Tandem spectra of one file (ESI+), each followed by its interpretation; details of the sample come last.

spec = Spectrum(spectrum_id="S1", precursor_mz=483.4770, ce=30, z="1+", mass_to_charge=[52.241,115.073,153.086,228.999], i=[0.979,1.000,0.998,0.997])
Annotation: Ion formula probably C31H63O3+. This scan alone may not settle the call. Some main peaks are unassigned, so the spectrum may be mixed. Eluted at 898 s.

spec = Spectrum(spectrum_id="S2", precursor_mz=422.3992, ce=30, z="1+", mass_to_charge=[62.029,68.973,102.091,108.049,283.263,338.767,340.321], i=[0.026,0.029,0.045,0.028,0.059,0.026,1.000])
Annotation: Ion formula probably C27H52NO2+. Eluted at 898 s.
Peak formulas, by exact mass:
  102.091 C5H12NO+
  283.263 C18H35O2+
  340.321 C21H42NO2+

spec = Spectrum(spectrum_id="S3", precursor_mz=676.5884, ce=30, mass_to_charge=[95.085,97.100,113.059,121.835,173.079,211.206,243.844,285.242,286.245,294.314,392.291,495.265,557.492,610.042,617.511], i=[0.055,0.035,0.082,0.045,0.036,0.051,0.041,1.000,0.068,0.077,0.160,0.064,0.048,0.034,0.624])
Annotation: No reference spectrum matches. Candidate ion formulas, none certain: C42H78NO5+ (65% of fragment height). Assuming C42H78NO5+: fragments: 617.511 C39H69O5+, 557.492 C37H65O3+, 294.314 C20H40N+, 285.242 C17H33O3+, 113.059 C6H9O2+, 95.085 C7H11+. The spectrum may be mixed. Eluted at 898 s.

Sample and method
Species: Caenorhabditis elegans
Acquired on: Thermo Orbitrap ID-X Tribrid
Material: whole worms (day 1 adults)
Method: positive mode lipidomics, C18
Genotype: wild type
Time: day 1 adult
Medium: NGM plates with OP50, 51 mM NaCl
This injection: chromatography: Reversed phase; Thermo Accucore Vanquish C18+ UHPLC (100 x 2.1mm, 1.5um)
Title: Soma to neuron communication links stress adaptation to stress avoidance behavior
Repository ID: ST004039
